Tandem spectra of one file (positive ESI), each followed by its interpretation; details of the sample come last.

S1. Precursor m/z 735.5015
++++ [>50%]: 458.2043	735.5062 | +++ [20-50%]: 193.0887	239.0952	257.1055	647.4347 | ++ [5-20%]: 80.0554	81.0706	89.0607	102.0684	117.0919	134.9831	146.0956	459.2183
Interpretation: Small ions: 146.0956 C10H12N+, 117.0919 C6H13O2+, 81.0706 C6H9+. Elutes at 6.5 min.

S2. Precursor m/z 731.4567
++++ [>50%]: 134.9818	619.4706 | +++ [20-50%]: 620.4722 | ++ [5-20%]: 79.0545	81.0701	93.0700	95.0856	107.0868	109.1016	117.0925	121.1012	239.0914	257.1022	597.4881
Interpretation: Small ions: 121.1012 C9H13+, 109.1016 C8H13+, 95.0856 C7H11+, 93.0700 C7H9+, 81.0701 C6H9+, 79.0545 C6H7+. Elutes at 6.5 min.

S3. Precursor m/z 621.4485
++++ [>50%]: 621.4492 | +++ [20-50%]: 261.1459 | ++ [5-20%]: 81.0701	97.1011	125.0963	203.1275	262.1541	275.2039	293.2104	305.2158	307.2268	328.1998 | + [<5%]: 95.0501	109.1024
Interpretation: Ion formula probably C38H62NaO5+. This ion alone may not settle the call. Elutes at 6.3 min.
Peaks: 81.0701 C6H9+; 95.0501 C6H7O+; 97.1011 C7H13+; 125.0963 C8H13O+; 203.1275 C10H19O4+; 261.1459 C14H22NaO3+; 307.2268 C19H31O3+; 328.1998 C19H29NaO3+•; 621.4492 C38H62NaO5+ (precursor)

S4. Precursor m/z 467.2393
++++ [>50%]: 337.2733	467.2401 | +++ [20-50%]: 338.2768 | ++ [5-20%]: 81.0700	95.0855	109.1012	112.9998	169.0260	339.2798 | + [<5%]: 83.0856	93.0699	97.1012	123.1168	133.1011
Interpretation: The ion is C26H36NaO6+. This ion alone may not settle the call. Elutes at 5.3 min.

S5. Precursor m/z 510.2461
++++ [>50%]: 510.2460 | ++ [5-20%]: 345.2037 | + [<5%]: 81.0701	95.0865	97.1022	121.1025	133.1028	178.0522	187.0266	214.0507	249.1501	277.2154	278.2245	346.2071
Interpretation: Small ions: 95.0865 C7H11+, 81.0701 C6H9+. Elutes at 5.4 min.

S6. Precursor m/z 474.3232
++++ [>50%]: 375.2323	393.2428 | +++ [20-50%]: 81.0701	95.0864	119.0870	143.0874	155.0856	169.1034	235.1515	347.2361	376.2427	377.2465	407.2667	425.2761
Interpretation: Ion formula probably C28H44NO5+. Elutes at 5.7 min.

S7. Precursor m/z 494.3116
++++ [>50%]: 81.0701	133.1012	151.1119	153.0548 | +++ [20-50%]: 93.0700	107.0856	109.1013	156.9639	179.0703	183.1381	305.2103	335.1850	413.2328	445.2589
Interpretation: Ion C27H44NO7+, likely [M+NH4]+ of C27H40O7; structure open. Elutes at 5.2 min.
Peaks: 81.0701 C6H9+; 93.0700 C7H9+; 107.0856 C8H11+; 109.1013 C8H13+; 133.1012 C10H13+; 151.1119 C10H15O+; 153.0548 C8H9O3+; 179.0703 C10H11O3+; 183.1381 C11H19O2+; 305.2103 C19H29O3+; 335.1850 C19H27O5+; 413.2328 C25H33O5+ loss of C2H11NO2; 445.2589 C26H37O6+ loss of CH7NO

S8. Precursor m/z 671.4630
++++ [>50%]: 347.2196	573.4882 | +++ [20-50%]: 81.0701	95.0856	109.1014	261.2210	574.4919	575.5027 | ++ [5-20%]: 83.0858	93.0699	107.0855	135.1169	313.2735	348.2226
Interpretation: The ion is C37H68O8P+. Likely class: Glycerophospholipids. Elutes at 5.6 min.
Peaks: 81.0701 C6H9+; 83.0858 C6H11+; 93.0699 C7H9+; 95.0856 C7H11+; 107.0855 C8H11+; 109.1014 C8H13+; 135.1169 C10H15+; 261.2210 C18H29O+; 313.2735 C19H37O3+; 573.4882 C37H65O4+ loss of H3PO4; 575.5027 C37H67O4+ loss of HO4P

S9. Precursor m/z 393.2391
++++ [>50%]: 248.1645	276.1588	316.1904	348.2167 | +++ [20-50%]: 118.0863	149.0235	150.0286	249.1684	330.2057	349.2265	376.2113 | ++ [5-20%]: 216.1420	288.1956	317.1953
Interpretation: Ion formula probably C21H33N2O5+. Elutes at 4.7 min.
Candidates for C21H29NO5 [M+NH4]+, with the chance of each: CC(=O)OC1CCC2(C)C(=CCC3C4CC(=O)N(O)C(=O)C4(C)CCC32)C1 (14%); not listed (86%)
Peaks: 118.0863 C5H12NO2+; 149.0235 C8H5O3+; 248.1645 C15H22NO2+; 276.1588 C16H22NO3+; 288.1956 C18H26NO2+; 316.1904 C19H26NO3+ loss of C2H7NO2; 330.2057 C20H28NO3+ loss of CH5NO2; 348.2167 C20H30NO4+ loss of CH3NO; 349.2265 C20H31NO4+•; 376.2113 C21H30NO5+ loss of NH3

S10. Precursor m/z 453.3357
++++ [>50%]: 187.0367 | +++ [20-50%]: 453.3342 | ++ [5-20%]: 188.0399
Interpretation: Ion formula probably C28H46NaO3+. Elutes at 6.6 min.
Candidates for C28H46O3 [M+Na]+, with the chance of each: Cc1c(O)cc2c(c1C=O)OC(C)(CCCC(C)CCCC(C)CCCC(C)C)CC2 (11%); Cc1cc(O)c(C=O)c2c1OC(C)(CCCC(C)CCCC(C)CCCC(C)C)CC2 (10%); CC(=O)c1c(O)ccc2c1OC(C)(CCCC(C)CCCC(C)CCCC(C)C)CC2 (6%); CC(=O)c1cc2c(cc1O)OC(C)(CCCC(C)CCCC(C)CCCC(C)C)CC2 (4%); not listed (69%)
Peaks: 187.0367 C9H8NaO3+; 453.3342 C28H46NaO3+ (precursor)

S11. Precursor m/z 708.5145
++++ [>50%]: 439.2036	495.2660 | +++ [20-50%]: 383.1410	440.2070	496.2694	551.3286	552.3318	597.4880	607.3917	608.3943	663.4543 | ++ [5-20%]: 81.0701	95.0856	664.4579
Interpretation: Losses from the precursor: C2H7N to 663.4543. Small ions: 95.0856 C7H11+, 81.0701 C6H9+. Elutes at 5.8 min.

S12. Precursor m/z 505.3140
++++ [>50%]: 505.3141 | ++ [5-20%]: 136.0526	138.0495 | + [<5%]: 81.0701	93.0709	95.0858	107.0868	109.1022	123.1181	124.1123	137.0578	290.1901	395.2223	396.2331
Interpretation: Small ions: 124.1123 C8H14N+, 95.0858 C7H11+, 81.0701 C6H9+. Elutes at 5.6 min.

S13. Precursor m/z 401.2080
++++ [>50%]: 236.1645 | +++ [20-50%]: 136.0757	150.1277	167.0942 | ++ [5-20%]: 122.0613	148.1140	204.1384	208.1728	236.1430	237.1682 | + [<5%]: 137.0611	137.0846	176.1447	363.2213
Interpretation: Ion formula probably C22H29N2O5+. Elutes at 4.7 min.
Peaks: 136.0757 C8H10NO+; 150.1277 C10H16N+; 167.0942 C9H13NO2+•; 204.1384 C13H18NO+; 236.1430 C17H18N+; 236.1645 C14H22NO2+

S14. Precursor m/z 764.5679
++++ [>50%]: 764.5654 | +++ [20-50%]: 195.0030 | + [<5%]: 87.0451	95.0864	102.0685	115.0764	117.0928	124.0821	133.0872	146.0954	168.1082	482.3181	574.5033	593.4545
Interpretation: The ion is C42H79NNaO9+. This ion alone may not settle the call. Elutes at 6.9 min.

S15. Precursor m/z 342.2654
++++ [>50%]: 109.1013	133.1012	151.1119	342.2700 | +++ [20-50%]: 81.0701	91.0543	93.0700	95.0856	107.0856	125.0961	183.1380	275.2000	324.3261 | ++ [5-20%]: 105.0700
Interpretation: Small ions: 133.1012 C10H13+, 109.1013 C8H13+, 107.0856 C8H11+, 105.0700 C8H9+, 95.0856 C7H11+, 93.0700 C7H9+, 91.0543 C7H7+, 81.0701 C6H9+. Commonly read as 91.0543 (benzyl or tropylium), though other structures fit. Ranked ion formulas (unconfirmed): C19H36NO4+, score 0.47. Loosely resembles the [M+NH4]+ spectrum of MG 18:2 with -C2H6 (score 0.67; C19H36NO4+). Elutes at 5.5 min.

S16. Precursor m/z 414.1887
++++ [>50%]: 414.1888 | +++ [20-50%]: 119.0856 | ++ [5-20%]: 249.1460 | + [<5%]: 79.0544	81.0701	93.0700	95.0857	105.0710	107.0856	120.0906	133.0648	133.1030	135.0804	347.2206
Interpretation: Ion formula probably C21H29NNaO6+. Elutes at 5.1 min.
Peaks: 79.0544 C6H7+; 81.0701 C6H9+; 93.0700 C7H9+; 95.0857 C7H11+; 107.0856 C8H11+; 119.0856 C9H11+; 133.0648 C9H9O+; 135.0804 C9H11O+; 249.1460 C13H22NaO3+; 414.1888 C21H29NNaO6+ (precursor)

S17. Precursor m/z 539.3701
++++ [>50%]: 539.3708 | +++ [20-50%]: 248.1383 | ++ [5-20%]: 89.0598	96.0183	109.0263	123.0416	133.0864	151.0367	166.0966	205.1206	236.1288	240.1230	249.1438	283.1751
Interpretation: Ion formula probably C32H52NaO5+. Elutes at 5.9 min.
Peaks: 109.0263 C4H6NaO2+; 123.0416 C5H8NaO2+; 151.0367 C6H8NaO3+; 205.1206 C11H18NaO2+; 539.3708 C32H52NaO5+ (precursor)

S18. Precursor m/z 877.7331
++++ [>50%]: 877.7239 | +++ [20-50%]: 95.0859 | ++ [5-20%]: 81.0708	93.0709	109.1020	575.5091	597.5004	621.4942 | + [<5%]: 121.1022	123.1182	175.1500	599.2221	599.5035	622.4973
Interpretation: Small ions: 109.1020 C8H13+, 95.0859 C7H11+, 81.0708 C6H9+. Elutes at 6.9 min.

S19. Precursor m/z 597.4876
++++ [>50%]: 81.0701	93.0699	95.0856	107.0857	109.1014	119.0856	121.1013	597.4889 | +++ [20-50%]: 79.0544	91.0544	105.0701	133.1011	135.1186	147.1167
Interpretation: Ion formula probably C39H65O4+. Elutes at 6.0 min.
Peaks: 79.0544 C6H7+; 81.0701 C6H9+; 91.0544 C7H7+; 93.0699 C7H9+; 95.0856 C7H11+; 105.0701 C8H9+; 107.0857 C8H11+; 109.1014 C8H13+; 119.0856 C9H11+; 121.1013 C9H13+; 133.1011 C10H13+; 147.1167 C11H15+; 597.4889 C39H65O4+ (precursor)

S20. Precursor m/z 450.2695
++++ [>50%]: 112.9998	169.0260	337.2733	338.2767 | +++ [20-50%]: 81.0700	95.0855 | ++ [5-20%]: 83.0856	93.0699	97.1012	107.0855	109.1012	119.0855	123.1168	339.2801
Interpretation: Small ions: 123.1168 C9H15+, 119.0855 C9H11+, 109.1012 C8H13+, 107.0855 C8H11+, 97.1012 C7H13+, 95.0855 C7H11+, 93.0699 C7H9+, 83.0856 C6H11+, 81.0700 C6H9+. Elutes at 5.3 min.

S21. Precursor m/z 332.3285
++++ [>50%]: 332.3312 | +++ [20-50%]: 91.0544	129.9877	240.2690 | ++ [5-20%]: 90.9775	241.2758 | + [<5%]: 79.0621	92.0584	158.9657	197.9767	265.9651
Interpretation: [M]+ of C23H42N; probably Benzyl-dimethyl-tetradecylammonium, CCCCCCCCCCCCCC[N+](C)(C)Cc1ccccc1 or a near isomer. Likely class: Benzene and substituted derivatives. Elutes at 6.9 min.
Candidates for C23H42N [M]+, with the chance of each: Benzyl-dimethyl-tetradecylammonium, CCCCCCCCCCCCCC[N+](C)(C)Cc1ccccc1 (89%); not listed (11%)
Peaks: 91.0544 C7H7+; 240.2690 C16H34N+ loss of C7H8; 332.3312 C23H42N+ (precursor)

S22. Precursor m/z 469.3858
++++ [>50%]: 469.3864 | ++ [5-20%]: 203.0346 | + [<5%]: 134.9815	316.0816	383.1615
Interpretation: The ion is C26H54NaO5+. This ion alone may not settle the call. Elutes at 6.3 min.

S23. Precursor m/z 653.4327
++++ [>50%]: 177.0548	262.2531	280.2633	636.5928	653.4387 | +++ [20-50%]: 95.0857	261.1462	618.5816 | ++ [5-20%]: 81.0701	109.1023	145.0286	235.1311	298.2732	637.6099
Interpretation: Small ions: 95.0857 C7H11+, 81.0701 C6H9+. Elutes at 6.1 min.

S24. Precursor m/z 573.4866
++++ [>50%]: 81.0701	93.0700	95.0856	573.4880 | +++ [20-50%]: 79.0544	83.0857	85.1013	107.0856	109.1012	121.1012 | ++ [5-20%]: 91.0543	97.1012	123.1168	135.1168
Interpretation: Ranked ion formulas (unconfirmed): C37H65O4+, score 0.80. Assuming C37H65O4+: main product ions: 135.1168 C10H15+, 123.1168 C9H15+, 121.1012 C9H13+, 109.1012 C8H13+, 107.0856 C8H11+, 97.1012 C7H13+, 95.0856 C7H11+, 93.0700 C7H9+, 91.0543 C7H7+, 85.1013 C6H13+, 83.0857 C6H11+, 81.0701 C6H9+, 79.0544 C6H7+. Elutes at 5.3 min.

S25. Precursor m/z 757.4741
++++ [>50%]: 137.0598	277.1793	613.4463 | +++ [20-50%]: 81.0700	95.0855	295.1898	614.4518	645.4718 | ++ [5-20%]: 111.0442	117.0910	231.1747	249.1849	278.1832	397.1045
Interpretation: Ion formula probably C40H69O13+. Elutes at 6.2 min.
Candidates for C40H70O14 [M+H-H2O]+, with the chance of each: Bionectriol A, CCC(C)CC(C)C=C(C)C(OC1OC(CO)C(O)C(O)C1O)C(C)C=C(C)C(O)C(C)C=C(C)C(O)C(C)C=C(C)C(=O)OCC(O)C(O)C(O)CO (10%); not listed (90%)
Peaks: 81.0700 C6H9+; 95.0855 C7H11+; 111.0442 C6H7O2+; 117.0910 C6H13O2+; 137.0598 C8H9O2+; 231.1747 C16H23O+; 249.1849 C16H25O2+; 277.1793 C17H25O3+; 295.1898 C17H27O4+; 613.4463 C38H61O6+; 614.4518 C38H62O6+•; 645.4718 C39H65O7+

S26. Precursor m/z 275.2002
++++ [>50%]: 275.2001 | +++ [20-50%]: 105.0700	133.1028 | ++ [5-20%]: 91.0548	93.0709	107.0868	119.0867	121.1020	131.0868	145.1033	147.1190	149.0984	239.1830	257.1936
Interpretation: The ion is C18H27O2+. Possibly formed in the source. Elutes at 6.4 min.

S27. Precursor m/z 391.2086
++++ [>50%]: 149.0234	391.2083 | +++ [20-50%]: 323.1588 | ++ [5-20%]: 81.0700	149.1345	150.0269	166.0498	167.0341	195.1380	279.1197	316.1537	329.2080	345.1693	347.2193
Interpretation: Ion formula probably C20H32NaO6+. Elutes at 5.0 min.
Peaks: 81.0700 C6H9+; 149.0234 C8H5O3+; 167.0341 C8H7O4+; 195.1380 C12H19O2+; 279.1197 C13H20NaO5+; 329.2080 C19H30NaO3+ loss of CH2O3; 345.1693 C18H26NaO5+ loss of C2H6O; 347.2193 C19H32NaO4+ loss of CO2; 391.2083 C20H32NaO6+ (precursor)

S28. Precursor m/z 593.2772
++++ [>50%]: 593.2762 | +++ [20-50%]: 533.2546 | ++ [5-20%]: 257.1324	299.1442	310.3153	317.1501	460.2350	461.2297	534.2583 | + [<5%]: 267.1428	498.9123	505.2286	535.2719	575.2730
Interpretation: Ion formula probably C35H37N4O5+. This scan alone may not settle the call. Elutes at 6.7 min.
Peaks: 257.1324 C20H17+; 299.1442 C22H19O+; 317.1501 C17H21N2O4+; 460.2350 C28H32N2O4+•; 461.2297 C29H33O5+; 533.2546 C33H33N4O3+ loss of C2H4O2; 535.2719 C33H35N4O3+ loss of C2H2O2; 593.2762 C35H37N4O5+ (precursor)

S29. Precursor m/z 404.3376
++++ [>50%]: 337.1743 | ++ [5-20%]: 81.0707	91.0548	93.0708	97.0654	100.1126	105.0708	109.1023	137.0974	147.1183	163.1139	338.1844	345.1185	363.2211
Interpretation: Small ions: 105.0708 C8H9+, 100.1126 C6H14N+, 97.0654 C6H9O+, 93.0708 C7H9+, 91.0548 C7H7+, 81.0707 C6H9+. Elutes at 5.0 min.

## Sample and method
Organism or sample type: Zea mays with Bacillus subtilis
Acquired on: Q-Exactive
Preparation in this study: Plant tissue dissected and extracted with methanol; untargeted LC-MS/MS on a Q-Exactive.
Extract: methanol
Treatment: Bacillus subtilis inoculation
Material: corn plant tissue
Data set: Corn-Bacillus Interaction V
Accession: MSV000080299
